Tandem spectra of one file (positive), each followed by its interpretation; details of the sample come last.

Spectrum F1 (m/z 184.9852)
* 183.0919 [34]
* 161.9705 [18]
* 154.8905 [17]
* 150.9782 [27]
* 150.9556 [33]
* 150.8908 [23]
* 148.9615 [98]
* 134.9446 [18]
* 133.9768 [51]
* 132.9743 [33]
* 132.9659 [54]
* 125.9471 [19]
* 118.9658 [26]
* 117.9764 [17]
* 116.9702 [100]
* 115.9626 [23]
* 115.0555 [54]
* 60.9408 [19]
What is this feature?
Likely inorganic or metal-containing ion. Confidence 0.65. Retention 870 s.

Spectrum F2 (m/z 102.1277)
* 102.1280 [100] C6H16N+ precursor
* 88.0532 [1]
* 74.0968 [24] C4H12N+ (loss of C2H4)
* 72.0813 [6] C4H10N+ (loss of C2H6)
* 59.0688 [1]
* 59.0596 [10]
* 58.0648 [60] C3H8N+ (loss of C3H8)
* 46.0650 [4] C2H8N+ (loss of C4H8)
* 46.0273 [3]
Identity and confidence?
[M+H]+ of C6H15N, probably Triethylamine, CCN(CC)CC. Likely class: Organonitrogen compounds. Confidence 0.82. Retention 874 s.
Candidates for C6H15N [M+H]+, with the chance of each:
  Triethylamine, CCN(CC)CC (0.82)
  other (0.18)

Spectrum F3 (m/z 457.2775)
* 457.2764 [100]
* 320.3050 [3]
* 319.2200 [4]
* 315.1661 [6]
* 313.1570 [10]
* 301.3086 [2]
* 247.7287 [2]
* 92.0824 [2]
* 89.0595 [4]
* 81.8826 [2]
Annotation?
Tentative composition C22H42NaO8+. Retention 873 s.

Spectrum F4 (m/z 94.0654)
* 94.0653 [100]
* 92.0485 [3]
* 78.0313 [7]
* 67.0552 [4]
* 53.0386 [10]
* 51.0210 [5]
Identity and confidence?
Ion formula C6H8N+; adduct and structure open. This scan alone may not settle the call. Retention 872 s.

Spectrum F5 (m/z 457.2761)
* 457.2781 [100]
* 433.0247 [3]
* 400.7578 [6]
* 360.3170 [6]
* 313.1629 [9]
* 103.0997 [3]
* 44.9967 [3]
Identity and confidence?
Tentative composition C22H42NaO8+. Retention 874 s.

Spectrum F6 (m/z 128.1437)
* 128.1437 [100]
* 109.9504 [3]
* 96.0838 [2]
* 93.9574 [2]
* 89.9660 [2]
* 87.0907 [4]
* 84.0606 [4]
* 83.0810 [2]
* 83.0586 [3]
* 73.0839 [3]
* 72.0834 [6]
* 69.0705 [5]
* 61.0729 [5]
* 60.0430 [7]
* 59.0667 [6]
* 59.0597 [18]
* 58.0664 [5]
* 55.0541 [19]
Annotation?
Tentative composition C8H18N+. Retention 873 s.

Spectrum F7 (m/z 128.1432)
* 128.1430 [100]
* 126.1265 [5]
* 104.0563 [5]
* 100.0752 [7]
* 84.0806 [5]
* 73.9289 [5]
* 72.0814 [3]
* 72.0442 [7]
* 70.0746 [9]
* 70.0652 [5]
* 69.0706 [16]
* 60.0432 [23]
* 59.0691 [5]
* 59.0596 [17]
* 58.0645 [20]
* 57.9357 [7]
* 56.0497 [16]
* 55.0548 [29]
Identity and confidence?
C8H18N+; most likely C8H17N as [M+H]+. No structure assigned. Retention 871 s.

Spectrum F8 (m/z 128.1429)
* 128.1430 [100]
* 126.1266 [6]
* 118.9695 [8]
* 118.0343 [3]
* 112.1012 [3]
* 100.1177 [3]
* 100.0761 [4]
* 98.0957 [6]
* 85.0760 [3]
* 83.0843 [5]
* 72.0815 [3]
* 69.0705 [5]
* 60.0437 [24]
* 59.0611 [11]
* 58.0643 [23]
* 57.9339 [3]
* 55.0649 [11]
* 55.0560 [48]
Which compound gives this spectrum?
Ion formula C8H18N+; adduct and structure open. This scan alone may not settle the call. Retention 871 s.

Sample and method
Source: Dictyotales
MS platform: UHPLC-ESI-MS qTof
Study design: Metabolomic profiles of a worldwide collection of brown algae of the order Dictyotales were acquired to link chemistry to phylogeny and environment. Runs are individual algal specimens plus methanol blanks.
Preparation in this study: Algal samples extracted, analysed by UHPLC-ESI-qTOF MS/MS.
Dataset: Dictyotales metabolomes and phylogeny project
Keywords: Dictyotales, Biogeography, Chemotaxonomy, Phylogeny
